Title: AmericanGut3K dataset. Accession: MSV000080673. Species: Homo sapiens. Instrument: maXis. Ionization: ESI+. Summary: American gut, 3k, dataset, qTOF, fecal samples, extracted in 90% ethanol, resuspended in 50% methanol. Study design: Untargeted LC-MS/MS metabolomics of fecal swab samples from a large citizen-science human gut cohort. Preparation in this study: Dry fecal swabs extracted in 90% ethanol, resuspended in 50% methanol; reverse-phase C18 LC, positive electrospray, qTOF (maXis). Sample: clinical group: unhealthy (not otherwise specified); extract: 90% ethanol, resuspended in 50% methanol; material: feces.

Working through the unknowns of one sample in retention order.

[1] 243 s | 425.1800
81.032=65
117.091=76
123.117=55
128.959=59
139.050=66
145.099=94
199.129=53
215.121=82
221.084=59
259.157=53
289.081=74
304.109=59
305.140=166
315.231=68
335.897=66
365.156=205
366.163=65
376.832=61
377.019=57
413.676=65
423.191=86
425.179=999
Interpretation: Small ions: 139.050 C6H7N2O2+, 123.117 C9H15+, 117.091 C6H13O2+.

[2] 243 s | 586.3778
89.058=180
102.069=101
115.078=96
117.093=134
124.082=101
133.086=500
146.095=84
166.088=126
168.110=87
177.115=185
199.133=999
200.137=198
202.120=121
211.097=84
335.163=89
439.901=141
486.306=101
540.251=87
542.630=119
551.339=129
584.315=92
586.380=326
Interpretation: Ion formula probably C27H56NO12+. This scan alone may not settle the call.
Assigned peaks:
- 586.380 precursor
- 486.306 C25H44NO8+
- 211.097 C11H15O4+
- 199.133 C11H19O3+
- 177.115 C11H15NO+•

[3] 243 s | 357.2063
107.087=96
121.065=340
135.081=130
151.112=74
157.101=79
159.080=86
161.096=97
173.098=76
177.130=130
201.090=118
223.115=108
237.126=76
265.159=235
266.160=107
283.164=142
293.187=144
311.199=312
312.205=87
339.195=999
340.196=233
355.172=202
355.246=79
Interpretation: Likely formula C22H28O4 ([M+H]+, ion C22H29O4+).
Assigned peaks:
- 339.195 C22H27O3+ loss of H2O
- 265.159 C19H21O+ loss of C3H8O3
- 161.096 C11H13O+
- 159.080 C11H11O+
- 157.101 C12H13+
- 151.112 C10H15O+
- 135.081 C9H11O+
- 121.065 C8H9O+
Structure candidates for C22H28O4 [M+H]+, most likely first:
- CC1CC2C3CCC4=CC(=O)C=CC4(C)C34OC4CC2(C)C1C(=O)CO (0.38)
- CC1CC2C3CCC4=CC(=O)C=CC4(C)C34OC4CC2(C)C1=C(O)CO (0.05)
- CC1CC(C(=O)CO)C2(C)CC(=O)C3C(CCC4=CC(=O)C=CC43C)C12 (0.03)
- not listed (0.54)

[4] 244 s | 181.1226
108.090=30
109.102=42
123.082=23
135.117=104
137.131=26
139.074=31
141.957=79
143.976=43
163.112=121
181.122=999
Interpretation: [M+H]+ of C11H16O2; best candidate, uncertain: Dihydroactinidiolide, CC1(C)CCCC2(C)OC(=O)C=C12.
Assigned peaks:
- 181.122 precursor
- 163.112 C11H15O+ loss of H2O
- 135.117 C10H15+ loss of CH2O2
- 109.102 C8H13+ loss of C3H4O2
Structure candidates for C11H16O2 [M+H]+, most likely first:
- Dihydroactinidiolide, CC1(C)CCCC2(C)OC(=O)C=C12 (0.53)
- 3,3,7-trimethyl-2-oxaspiro[3.5]non-6-en-1-one, CC1=CCC2(CC1)C(=O)OC2(C)C (0.06)
- 4,7,7-trimethyl-3-oxobicyclo[2.2.1]heptane-1-carbaldehyde, CC12CCC(C=O)(CC1=O)C2(C)C (0.04)
- not listed (0.37)

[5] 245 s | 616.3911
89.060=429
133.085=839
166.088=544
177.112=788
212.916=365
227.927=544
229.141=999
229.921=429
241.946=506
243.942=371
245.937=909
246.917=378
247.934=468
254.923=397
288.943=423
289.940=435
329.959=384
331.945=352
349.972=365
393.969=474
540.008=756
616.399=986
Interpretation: Small ions: 89.060 C4H9O2+.

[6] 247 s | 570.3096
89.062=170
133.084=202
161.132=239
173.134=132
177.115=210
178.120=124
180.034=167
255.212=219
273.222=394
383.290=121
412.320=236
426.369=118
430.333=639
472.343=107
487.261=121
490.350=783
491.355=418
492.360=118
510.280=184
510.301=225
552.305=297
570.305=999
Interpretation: No annotation.

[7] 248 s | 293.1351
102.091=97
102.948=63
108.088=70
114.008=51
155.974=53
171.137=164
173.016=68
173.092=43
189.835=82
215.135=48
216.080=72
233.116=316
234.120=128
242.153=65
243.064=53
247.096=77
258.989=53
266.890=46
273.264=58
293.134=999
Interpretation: Ion formula probably C14H22NaO5+. This scan alone may not settle the call.

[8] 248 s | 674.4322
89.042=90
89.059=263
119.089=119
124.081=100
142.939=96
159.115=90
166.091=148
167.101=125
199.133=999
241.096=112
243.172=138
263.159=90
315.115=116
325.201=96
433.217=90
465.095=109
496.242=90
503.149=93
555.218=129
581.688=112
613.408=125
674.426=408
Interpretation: Likely formula C31H60O14 ([M+NH4]+, ion C31H64NO14+). This scan alone may not settle the call.
Assigned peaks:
- 674.426 precursor
- 325.201 C18H29O5+
- 241.096 C11H15NO5+•
- 199.133 C11H19O3+
- 89.059 C4H9O2+
